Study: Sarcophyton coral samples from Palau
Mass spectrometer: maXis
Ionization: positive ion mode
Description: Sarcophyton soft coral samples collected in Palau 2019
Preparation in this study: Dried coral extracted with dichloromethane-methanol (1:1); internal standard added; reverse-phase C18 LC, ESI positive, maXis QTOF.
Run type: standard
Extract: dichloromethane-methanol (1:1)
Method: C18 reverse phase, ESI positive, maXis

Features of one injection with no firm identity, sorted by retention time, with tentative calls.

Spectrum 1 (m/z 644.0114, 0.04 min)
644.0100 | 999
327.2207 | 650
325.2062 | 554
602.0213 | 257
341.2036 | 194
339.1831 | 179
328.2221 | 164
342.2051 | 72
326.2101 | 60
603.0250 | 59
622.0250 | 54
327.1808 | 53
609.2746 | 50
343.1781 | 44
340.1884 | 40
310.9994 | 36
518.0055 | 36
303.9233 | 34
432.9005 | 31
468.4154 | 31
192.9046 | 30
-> Likely inorganic or metal-containing ion. A better scan would help confirm this. Estimated probability 0.78.

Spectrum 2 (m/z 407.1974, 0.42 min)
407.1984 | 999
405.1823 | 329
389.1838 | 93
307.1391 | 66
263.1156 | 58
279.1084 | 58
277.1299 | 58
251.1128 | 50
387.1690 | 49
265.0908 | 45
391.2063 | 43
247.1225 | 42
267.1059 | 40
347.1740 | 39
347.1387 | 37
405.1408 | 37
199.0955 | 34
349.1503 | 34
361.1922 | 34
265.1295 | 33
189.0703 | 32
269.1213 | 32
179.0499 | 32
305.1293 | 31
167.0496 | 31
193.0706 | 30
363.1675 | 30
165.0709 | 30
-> Best ion formula, uncertain: C24H27N2O4+.

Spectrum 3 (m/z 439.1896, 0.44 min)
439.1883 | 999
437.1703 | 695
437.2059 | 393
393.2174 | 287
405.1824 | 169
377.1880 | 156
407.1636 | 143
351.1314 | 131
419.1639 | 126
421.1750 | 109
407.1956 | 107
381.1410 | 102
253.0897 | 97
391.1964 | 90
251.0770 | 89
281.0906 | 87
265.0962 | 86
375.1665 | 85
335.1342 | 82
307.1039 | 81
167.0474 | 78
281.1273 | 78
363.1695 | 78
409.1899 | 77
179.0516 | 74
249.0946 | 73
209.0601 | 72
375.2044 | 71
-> Mass differences fit CH4O to 407.1636.

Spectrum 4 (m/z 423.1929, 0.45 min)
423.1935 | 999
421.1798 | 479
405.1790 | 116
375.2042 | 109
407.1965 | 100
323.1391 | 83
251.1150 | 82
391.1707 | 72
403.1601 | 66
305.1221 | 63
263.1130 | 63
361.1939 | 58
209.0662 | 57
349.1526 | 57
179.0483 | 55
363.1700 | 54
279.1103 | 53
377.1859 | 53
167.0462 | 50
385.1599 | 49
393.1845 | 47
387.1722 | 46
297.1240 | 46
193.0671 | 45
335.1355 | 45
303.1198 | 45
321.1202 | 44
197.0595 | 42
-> Best ion formula, uncertain: C24H27N2O5+. A better scan would help confirm this.

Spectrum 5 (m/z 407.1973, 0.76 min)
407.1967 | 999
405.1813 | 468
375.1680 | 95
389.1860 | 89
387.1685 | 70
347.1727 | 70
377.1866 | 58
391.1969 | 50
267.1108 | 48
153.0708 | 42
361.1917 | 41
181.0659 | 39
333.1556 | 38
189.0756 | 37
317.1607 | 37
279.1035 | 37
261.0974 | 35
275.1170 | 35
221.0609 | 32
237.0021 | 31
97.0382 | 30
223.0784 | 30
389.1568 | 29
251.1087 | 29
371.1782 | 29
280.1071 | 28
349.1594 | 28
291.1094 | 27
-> Best ion formula, uncertain: C24H27N2O4+.

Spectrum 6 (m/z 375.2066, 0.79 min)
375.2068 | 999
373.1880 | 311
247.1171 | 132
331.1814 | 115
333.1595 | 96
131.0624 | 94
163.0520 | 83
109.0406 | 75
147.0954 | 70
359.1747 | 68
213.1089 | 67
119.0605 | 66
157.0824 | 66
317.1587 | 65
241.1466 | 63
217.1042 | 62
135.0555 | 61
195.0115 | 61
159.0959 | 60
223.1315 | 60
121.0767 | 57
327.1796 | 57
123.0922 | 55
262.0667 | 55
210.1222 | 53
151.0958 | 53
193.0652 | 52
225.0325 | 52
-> Mass differences fit C3H6 to 333.1595. Small ions: 123.0922 C7H11N2+, 119.0605 C7H7N2+.

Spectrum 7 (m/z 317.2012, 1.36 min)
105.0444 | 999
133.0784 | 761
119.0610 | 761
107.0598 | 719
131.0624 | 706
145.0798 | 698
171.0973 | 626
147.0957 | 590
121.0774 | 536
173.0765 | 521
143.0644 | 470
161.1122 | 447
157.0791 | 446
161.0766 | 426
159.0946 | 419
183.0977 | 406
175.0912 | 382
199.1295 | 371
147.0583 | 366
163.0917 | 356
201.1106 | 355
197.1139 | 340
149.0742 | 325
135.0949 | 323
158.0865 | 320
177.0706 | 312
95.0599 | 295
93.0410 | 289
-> Small ions: 107.0598 C6H7N2+, 105.0444 C6H5N2+, 95.0599 C5H7N2+.

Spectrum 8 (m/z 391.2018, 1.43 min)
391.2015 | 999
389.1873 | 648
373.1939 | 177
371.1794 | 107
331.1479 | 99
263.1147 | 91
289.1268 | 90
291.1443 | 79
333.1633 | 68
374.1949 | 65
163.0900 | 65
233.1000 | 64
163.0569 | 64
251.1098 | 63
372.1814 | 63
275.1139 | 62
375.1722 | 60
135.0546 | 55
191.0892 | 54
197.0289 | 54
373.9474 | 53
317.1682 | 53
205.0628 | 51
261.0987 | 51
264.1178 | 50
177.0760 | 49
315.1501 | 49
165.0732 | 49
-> Best ion formula, uncertain: C24H27N2O3+.

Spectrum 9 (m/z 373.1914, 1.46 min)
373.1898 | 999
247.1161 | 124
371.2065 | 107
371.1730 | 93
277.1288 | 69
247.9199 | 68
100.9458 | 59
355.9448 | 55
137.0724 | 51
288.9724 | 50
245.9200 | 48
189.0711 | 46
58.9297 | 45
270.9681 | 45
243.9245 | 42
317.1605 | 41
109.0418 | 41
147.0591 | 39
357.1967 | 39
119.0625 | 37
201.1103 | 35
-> Best ion formula, uncertain: C24H25N2O2+. Another ion of the same compound would help confirm this.

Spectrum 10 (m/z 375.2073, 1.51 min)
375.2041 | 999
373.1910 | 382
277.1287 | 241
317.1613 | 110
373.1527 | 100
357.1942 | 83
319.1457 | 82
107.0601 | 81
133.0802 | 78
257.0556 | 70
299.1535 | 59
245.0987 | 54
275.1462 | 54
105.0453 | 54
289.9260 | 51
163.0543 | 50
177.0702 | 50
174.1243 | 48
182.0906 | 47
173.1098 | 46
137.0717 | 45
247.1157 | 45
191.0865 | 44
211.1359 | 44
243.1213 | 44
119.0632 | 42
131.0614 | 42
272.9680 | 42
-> Small ions: 107.0601 C6H7N2+, 105.0453 C6H5N2+.

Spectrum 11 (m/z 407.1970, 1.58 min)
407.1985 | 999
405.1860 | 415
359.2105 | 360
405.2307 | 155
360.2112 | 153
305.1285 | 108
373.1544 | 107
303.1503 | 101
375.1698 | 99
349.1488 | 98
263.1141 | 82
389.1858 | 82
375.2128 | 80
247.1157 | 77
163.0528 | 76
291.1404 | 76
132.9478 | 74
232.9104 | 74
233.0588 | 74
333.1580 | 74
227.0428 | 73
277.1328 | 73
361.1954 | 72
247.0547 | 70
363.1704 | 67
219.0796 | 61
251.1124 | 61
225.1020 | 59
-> Mass differences fit H2O to 389.1858, CH4O to 375.1698.

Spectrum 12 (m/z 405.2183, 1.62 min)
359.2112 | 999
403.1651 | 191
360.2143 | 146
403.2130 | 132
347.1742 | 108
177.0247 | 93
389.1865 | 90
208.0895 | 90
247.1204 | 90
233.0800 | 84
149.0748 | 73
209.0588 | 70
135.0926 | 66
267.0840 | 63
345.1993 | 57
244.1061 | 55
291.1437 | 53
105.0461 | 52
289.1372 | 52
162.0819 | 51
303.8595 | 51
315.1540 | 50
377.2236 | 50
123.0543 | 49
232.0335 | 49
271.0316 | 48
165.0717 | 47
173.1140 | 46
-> Best ion formula, uncertain: C25H29N2O3+. Estimated probability 0.60.
Peaks: m/z 123.0543 C6H7N2O+; m/z 135.0926 C8H11N2+; m/z 209.0588 C14H9O2+; m/z 347.1742 C22H23N2O2+; m/z 359.2112 C24H27N2O+; m/z 377.2236 C24H29N2O2+; m/z 389.1865 C24H25N2O3+

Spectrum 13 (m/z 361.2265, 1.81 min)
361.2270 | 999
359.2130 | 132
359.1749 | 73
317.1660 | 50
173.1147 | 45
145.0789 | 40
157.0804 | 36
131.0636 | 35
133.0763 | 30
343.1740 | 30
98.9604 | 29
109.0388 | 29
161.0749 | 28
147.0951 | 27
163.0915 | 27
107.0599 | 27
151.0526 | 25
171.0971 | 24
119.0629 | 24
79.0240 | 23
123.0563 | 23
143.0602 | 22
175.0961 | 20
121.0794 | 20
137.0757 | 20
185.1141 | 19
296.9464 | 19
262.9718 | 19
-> Small ions: 143.0602 C9H7N2+, 133.0763 C8H9N2+, 107.0599 C6H7N2+.

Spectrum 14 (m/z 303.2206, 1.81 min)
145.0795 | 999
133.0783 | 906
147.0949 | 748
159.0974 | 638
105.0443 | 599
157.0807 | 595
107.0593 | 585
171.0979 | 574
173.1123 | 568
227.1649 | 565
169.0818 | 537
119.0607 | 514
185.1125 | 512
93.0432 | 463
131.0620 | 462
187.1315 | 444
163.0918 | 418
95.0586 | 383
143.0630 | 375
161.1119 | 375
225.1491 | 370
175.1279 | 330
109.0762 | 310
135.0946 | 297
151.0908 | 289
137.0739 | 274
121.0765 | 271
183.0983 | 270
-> Not annotated.

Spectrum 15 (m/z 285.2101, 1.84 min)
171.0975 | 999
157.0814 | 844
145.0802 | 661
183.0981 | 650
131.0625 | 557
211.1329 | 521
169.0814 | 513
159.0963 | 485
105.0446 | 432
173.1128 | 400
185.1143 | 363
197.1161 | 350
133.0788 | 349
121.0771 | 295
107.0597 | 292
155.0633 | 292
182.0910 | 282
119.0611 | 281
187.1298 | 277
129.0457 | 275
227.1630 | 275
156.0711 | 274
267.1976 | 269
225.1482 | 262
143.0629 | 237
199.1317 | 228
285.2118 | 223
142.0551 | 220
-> No annotation.
